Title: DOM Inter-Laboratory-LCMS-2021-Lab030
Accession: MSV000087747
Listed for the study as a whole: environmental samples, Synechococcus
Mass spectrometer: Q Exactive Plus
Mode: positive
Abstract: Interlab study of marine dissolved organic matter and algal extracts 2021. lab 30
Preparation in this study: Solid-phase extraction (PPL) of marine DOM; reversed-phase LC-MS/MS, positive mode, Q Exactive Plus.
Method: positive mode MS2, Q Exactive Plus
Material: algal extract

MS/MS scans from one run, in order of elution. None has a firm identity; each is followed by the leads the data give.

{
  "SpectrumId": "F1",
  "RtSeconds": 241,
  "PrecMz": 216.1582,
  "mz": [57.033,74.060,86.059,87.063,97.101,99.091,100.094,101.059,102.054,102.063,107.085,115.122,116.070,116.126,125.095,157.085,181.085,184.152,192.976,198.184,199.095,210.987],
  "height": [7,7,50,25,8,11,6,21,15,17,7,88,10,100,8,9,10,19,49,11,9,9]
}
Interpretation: Tentative composition C11H22NO3+.

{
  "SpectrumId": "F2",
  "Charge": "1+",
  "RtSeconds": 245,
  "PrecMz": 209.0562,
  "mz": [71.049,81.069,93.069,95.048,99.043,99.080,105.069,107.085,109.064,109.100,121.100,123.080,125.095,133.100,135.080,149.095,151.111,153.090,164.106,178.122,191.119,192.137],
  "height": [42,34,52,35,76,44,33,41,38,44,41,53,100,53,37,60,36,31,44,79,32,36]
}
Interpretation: Ion C9H14KO3+, likely [M+K]+ of C9H14O3; structure open. This ion alone may not settle the call.
Assigned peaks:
  153.090 C9H13O2+ loss of HKO
  135.080 C9H11O+ loss of H3KO2
  125.095 C8H13O+ loss of CHKO2
  123.080 C8H11O+ loss of CH3KO2
  109.100 C8H13+ loss of CHKO3
  109.064 C7H9O+ loss of C2H5KO2
  107.085 C8H11+
  105.069 C8H9+
  99.080 C6H11O+
  99.043 C5H7O2+
  95.048 C6H7O+
  93.069 C7H9+
  81.069 C6H9+
  71.049 C4H7O+

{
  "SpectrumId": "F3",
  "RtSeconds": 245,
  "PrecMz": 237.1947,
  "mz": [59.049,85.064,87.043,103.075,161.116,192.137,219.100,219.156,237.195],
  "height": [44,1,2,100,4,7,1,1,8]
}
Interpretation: Low-mass fragments fit 59.049 C3H7O+.

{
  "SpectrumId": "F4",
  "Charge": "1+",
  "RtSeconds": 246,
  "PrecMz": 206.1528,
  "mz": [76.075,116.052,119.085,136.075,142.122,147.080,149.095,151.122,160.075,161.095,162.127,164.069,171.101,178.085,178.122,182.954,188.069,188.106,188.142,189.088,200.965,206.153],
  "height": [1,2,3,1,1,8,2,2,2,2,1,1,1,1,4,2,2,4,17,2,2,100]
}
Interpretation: Ion C13H20NO+, likely [M+H]+ of C13H19NO; structure open.
Assigned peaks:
  206.153 C13H20NO+ precursor
  188.142 C13H18N+ loss of H2O
  178.122 C11H16NO+ loss of C2H4
  162.127 C11H16N+ loss of C2H4O
  161.095 C11H13O+ loss of C2H7N
  149.095 C10H13O+ loss of C3H7N
  147.080 C10H11O+ loss of C3H9N
  142.122 C8H16NO+ loss of C5H4
  136.075 C8H10NO+ loss of C5H10
  119.085 C9H11+ loss of C4H9NO
  76.075 C3H10NO+

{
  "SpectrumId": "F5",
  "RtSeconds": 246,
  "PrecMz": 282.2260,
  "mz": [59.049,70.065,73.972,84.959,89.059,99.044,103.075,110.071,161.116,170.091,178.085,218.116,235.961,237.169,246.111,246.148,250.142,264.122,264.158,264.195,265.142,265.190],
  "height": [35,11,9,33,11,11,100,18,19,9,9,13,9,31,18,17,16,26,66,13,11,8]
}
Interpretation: Mass differences fit C2H7N to 237.169. Low-mass fragments fit 70.065 C4H8N+, 59.049 C3H7O+.

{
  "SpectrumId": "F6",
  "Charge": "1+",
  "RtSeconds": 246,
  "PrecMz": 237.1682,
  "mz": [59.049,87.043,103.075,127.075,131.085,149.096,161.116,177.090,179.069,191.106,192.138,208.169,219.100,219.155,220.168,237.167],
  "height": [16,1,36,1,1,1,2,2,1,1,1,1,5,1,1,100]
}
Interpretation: Candidate ion formulas, none certain: C11H25O5+ 0.93. The first would be C11H24O5 as [M+H]+. If C11H25O5+: main product ions: 161.116 C8H17O3+, 103.075 C5H11O2+, 59.049 C3H7O+.

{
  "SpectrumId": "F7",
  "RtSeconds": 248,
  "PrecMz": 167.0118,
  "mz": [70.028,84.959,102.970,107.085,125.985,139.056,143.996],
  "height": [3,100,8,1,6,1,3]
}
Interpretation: Reads as inorganic or metal-containing ion.

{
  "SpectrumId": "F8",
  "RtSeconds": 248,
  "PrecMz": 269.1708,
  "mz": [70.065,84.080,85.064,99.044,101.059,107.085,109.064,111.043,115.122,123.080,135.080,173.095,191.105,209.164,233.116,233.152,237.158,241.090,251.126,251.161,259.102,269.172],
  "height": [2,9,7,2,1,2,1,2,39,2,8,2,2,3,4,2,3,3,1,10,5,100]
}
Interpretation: Mass differences fit H2O to 251.161. Candidate ion formulas, none certain: C11H21N6O2+ 0.51. The first would be C11H20N6O2 as [M+H]+. If C11H21N6O2+: fragments: 251.161 C11H19N6O+, 115.122 C6H15N2+, 111.043 C6H7O2+, 99.044 C5H7O2+, 85.064 C5H9O+, 84.080 C5H10N+, 70.065 C4H8N+.

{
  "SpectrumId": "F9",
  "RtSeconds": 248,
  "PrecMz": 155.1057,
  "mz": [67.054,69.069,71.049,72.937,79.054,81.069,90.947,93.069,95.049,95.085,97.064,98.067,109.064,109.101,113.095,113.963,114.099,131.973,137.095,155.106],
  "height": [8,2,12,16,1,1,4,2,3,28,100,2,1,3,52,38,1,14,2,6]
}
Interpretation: Ion C9H15O2+, likely [M+H]+ of C9H14O2; structure open.
Possible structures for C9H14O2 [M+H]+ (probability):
  0.19 non-7-ene-2,4-dione, CC=CCCC(=O)CC(C)=O
  0.11 4-methyloct-3-ene-2,7-dione, CC(=O)C=C(C)CCC(C)=O
  0.08 3-ethylideneheptane-2,6-dione, CC=C(CCC(C)=O)C(C)=O
  0.62 something else
Assigned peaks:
  155.106 C9H15O2+ precursor
  113.095 C7H13O+ loss of C2H2O
  97.064 C6H9O+ loss of C3H6O
  95.085 C7H11+ loss of C2H4O2
  71.049 C4H7O+ loss of C5H8O
  67.054 C5H7+ loss of C4H8O2

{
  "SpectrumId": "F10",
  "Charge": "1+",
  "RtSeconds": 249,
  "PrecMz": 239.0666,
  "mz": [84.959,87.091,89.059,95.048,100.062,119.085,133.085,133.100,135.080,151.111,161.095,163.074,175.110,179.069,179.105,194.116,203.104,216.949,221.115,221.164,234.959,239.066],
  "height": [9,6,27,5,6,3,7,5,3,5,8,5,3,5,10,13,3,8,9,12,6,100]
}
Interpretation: Composition C10H16KO4+; not identified further. This ion alone may not settle the call.

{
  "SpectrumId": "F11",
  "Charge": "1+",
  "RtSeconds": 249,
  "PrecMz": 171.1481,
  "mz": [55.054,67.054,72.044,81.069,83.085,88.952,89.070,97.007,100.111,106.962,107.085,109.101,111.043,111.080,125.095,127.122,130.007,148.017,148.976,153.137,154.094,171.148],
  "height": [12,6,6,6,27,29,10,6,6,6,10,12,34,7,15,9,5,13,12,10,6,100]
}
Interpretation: Tentative composition C9H19N2O+. The call may need more than this one scan.
Possible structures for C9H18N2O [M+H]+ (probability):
  0.15 3-Cyclohexyl-1,1-dimethylurea, CN(C)C(=O)NC1CCCCC1
  0.85 something else
Assigned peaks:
  171.148 C9H19N2O+ precursor
  153.137 C9H17N2+ loss of H2O
  127.122 C7H15N2+ loss of C2H4O
  125.095 C8H13O+ loss of CH6N2
  111.080 C7H11O+ loss of C2H8N2
  109.101 C8H13+ loss of CH6N2O
  107.085 C8H11+ loss of CH8N2O
  100.111 C6H14N+ loss of C3H5NO
  89.070 C3H9N2O+ loss of C6H10
  83.085 C6H11+ loss of C3H8N2O
  81.069 C6H9+ loss of C3H10N2O
  72.044 C3H6NO+ loss of C6H13N
  67.054 C5H7+
  55.054 C4H7+

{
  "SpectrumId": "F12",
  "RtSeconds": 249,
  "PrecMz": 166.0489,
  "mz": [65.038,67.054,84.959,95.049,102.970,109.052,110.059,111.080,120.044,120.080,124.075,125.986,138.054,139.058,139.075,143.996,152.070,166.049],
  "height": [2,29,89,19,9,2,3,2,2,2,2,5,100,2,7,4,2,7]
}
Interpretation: Tentative composition C8H8NO3+. The call may need more than this one scan.
Assigned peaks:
  166.049 C8H8NO3+ precursor
  138.054 C7H8NO2+ loss of CO
  95.049 C6H7O+ loss of C2HNO2
  67.054 C5H7+ loss of C3HNO3

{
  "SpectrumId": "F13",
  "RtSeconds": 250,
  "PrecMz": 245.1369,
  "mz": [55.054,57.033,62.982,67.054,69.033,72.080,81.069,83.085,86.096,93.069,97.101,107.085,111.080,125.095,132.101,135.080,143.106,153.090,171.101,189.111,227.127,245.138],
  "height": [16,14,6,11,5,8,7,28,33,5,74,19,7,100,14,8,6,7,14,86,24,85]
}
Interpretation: Mass differences fit H2O to 227.127, C6H10O5 to 83.085. Low-mass fragments fit 171.101 C9H15O3+, 153.090 C9H13O2+, 143.106 C8H15O2+, 125.095 C8H13O+, 111.080 C7H11O+, 107.085 C8H11+, 97.101 C7H13+, 86.096 C5H12N+, 83.085 C6H11+, 81.069 C6H9+, 72.080 C4H10N+, 69.033 C4H5O+, 67.054 C5H7+, 57.033 C3H5O+, 55.054 C4H7+. Commonly read as 86.096 (leucine or isoleucine immonium), though other structures fit.

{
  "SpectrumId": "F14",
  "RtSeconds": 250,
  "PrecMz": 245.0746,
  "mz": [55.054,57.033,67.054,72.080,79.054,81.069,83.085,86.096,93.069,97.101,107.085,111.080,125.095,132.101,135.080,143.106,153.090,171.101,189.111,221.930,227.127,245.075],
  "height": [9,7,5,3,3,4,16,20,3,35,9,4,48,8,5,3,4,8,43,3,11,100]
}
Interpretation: Low-mass fragments fit 93.069 C7H9+, 86.096 C5H12N+, 79.054 C6H7+, 72.080 C4H10N+, 67.054 C5H7+, 57.033 C3H5O+. Commonly read as 86.096 (leucine or isoleucine immonium), though other structures fit.

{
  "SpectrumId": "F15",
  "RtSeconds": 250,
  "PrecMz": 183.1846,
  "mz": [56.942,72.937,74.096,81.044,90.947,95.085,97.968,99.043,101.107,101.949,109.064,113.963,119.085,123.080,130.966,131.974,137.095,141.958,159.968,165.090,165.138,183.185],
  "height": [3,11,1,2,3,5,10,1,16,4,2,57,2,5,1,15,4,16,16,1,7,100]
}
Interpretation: Tentative composition C11H23N2+. The call may need more than this one scan. Some main peaks are unassigned, so the spectrum may be mixed.

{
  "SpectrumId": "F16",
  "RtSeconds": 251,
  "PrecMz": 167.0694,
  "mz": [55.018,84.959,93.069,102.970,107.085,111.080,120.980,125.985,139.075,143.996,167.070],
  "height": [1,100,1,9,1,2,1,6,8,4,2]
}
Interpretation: Composition C9H11O3+; not identified further. Some main peaks are unassigned, so the spectrum may be mixed.

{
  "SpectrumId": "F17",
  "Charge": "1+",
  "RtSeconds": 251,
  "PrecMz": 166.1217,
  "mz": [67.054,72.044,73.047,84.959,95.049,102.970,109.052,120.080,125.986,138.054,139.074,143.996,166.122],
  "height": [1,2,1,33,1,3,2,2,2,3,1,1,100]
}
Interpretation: Composition C10H16NO+; not identified further. A better scan would help confirm this.

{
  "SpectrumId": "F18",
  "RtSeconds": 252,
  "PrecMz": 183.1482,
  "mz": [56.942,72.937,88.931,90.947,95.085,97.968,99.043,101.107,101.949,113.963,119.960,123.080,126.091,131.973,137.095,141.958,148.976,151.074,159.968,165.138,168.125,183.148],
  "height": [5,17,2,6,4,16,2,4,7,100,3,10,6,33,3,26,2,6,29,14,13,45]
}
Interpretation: Reads as inorganic or metal-containing ion.

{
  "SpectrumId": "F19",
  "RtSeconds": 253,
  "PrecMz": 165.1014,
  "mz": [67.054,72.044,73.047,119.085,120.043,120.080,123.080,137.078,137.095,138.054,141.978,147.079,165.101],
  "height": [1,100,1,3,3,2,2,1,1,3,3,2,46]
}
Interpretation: Likely Fenuron, CN(C)C(=O)Nc1ccccc1 (C9H12N2O, [M+H]+). Class: Benzene and substituted derivatives.
Possible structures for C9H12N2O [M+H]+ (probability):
  0.87 Fenuron, CN(C)C(=O)Nc1ccccc1
  0.13 something else
Assigned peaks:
  165.101 C9H13N2O+ precursor
  72.044 C3H6NO+ loss of C6H7N

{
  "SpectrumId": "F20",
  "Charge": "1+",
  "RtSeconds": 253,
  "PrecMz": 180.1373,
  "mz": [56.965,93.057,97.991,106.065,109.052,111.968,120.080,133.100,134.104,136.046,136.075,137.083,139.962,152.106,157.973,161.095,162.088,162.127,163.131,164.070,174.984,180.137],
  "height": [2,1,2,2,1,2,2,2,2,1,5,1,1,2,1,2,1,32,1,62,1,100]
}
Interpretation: Composition C11H18NO+; not identified further.

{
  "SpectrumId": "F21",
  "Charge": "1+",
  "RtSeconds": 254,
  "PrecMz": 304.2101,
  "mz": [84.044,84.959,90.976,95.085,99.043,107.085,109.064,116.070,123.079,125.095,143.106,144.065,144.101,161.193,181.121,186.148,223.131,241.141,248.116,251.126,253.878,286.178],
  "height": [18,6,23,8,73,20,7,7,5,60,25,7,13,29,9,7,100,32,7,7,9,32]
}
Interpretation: Tentative composition C15H30NO5+.
Assigned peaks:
  241.141 C13H21O4+ loss of C2H9NO
  223.131 C13H19O3+ loss of C2H11NO2
  186.148 C10H20NO2+
  144.101 C7H14NO2+
  144.065 C6H10NO3+
  143.106 C8H15O2+
  125.095 C8H13O+
  123.079 C8H11O+
  116.070 C5H10NO2+
  109.064 C7H9O+
  107.085 C8H11+
  99.043 C5H7O2+
  95.085 C7H11+
  84.044 C4H6NO+

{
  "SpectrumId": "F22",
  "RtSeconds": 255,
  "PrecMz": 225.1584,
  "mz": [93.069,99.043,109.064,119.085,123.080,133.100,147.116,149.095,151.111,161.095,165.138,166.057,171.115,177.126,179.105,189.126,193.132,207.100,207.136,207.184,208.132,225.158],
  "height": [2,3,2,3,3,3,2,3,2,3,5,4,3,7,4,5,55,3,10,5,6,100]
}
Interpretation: Mass differences fit NH3 to 208.132, CH4O to 193.132. Candidate ion formulas, none certain: C12H21N2O2+ 0.88. If C12H21N2O2+: fragments: 208.132 C12H18NO2+, 193.132 C11H17N2O+, 179.105 C11H15O2+, 165.138 C10H17N2+, 161.095 C11H13O+, 151.111 C10H15O+, 149.095 C10H13O+, 147.116 C11H15+, 133.100 C10H13+, 123.080 C8H11O+, 119.085 C9H11+, 109.064 C7H9O+, 99.043 C5H7O2+, 93.069 C7H9+.
